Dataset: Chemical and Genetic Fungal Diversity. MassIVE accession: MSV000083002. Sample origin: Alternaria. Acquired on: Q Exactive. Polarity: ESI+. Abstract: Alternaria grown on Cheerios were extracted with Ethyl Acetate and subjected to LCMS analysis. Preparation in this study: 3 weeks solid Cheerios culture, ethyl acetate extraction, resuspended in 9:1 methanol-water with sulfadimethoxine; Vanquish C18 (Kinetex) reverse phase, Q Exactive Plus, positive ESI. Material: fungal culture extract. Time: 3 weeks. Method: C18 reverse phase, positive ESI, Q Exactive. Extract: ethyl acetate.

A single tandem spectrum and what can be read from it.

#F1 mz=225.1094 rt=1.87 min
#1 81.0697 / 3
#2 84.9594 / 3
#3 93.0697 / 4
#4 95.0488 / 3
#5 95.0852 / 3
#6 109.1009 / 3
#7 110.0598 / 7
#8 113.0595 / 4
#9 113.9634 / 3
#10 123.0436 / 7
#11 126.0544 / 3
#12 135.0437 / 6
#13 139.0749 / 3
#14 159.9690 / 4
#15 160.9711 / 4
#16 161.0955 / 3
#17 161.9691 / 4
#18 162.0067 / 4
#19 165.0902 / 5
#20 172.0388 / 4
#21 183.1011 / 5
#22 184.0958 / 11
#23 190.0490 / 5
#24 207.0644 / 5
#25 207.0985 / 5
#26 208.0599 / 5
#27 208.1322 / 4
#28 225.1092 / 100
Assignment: Ion formula probably C10H18NaO4+. A better scan would help confirm this.
